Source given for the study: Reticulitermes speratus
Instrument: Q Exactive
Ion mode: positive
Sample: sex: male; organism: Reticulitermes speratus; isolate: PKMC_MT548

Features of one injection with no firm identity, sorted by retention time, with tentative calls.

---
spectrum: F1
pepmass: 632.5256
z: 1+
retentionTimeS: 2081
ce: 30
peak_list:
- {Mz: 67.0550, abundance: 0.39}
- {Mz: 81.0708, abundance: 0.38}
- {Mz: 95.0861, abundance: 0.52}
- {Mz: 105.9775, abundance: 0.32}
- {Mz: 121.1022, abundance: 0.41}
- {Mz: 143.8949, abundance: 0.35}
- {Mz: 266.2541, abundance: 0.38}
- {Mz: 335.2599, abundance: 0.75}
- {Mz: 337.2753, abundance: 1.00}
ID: Tentative composition C39H70NO5+. Class: Glycerolipids.
Peak formulas, by exact mass: 67.0550 C5H7+; 81.0708 C6H9+; 95.0861 C7H11+; 121.1022 C9H13+; 335.2599 C21H35O3+; 337.2753 C21H37O3+

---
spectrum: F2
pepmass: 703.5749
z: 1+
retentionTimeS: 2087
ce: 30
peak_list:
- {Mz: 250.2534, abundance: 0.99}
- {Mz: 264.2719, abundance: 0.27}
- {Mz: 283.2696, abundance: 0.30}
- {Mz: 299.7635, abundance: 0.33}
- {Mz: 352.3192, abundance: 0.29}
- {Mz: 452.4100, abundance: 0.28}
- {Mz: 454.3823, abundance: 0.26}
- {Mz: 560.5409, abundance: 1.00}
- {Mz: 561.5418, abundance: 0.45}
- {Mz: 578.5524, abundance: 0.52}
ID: Tentative composition C39H80N2O6P+.
Peak formulas, by exact mass: 250.2534 C17H32N+; 452.4100 C28H54NO3+; 560.5409 C37H70NO2+; 578.5524 C37H72NO3+

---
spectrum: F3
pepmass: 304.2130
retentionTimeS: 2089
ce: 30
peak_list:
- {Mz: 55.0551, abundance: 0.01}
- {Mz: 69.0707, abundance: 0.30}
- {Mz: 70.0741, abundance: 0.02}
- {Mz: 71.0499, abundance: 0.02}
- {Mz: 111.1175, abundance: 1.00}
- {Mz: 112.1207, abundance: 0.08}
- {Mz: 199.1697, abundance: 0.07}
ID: Not annotated. The spectrum may be mixed.

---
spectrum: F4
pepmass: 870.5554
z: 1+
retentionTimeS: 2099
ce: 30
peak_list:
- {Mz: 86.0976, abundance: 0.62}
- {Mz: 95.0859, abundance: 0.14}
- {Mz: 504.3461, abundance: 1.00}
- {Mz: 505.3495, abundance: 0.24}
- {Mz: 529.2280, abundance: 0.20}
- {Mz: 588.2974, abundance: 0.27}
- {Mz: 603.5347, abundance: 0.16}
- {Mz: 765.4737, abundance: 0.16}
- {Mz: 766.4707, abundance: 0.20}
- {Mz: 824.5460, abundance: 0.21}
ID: Not annotated.

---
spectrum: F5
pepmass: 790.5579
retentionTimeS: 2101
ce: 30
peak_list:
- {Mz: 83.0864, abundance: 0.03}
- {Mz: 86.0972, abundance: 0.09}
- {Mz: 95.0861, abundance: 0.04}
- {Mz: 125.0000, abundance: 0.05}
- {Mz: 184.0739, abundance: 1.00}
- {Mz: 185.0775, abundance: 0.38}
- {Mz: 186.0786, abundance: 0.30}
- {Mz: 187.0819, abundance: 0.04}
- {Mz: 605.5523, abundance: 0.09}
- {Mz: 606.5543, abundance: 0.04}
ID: C42H81NO10P+; most likely C42H80NO10P as [M+H]+. No structure assigned. Class: Glycerophospholipids. The spectrum may be mixed.
Peak formulas, by exact mass: 86.0972 C5H12N+; 95.0861 C7H11+; 125.0000 C2H6O4P+; 184.0739 C5H15NO4P+; 605.5523 C39H73O4+

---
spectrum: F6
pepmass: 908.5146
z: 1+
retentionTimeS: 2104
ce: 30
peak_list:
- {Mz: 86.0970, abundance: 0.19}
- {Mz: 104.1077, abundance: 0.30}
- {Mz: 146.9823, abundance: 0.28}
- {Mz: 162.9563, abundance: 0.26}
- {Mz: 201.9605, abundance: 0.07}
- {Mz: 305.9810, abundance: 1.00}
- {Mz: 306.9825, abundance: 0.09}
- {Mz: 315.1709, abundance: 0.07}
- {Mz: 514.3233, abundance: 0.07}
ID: No annotation.

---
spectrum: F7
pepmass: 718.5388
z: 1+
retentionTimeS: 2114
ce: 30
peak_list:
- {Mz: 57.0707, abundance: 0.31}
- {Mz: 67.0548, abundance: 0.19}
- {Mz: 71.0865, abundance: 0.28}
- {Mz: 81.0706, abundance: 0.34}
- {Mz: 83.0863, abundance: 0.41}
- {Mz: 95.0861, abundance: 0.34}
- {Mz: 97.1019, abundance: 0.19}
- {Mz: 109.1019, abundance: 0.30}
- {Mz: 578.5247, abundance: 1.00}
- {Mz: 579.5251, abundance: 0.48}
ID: Composition C39H77NO8P+; not identified further. Class: Glycerophospholipids.
Peak formulas, by exact mass: 57.0707 C4H9+; 67.0548 C5H7+; 71.0865 C5H11+; 81.0706 C6H9+; 83.0863 C6H11+; 95.0861 C7H11+; 97.1019 C7H13+; 109.1019 C8H13+

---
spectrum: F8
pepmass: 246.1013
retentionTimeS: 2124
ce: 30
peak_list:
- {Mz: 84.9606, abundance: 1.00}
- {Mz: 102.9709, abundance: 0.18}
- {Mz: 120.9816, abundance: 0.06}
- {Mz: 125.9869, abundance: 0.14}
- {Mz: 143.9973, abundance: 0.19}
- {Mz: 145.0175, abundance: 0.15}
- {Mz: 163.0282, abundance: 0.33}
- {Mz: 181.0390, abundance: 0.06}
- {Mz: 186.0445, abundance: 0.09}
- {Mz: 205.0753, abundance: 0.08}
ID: Likely calcium adduct ion: CaC9H20NO4+.
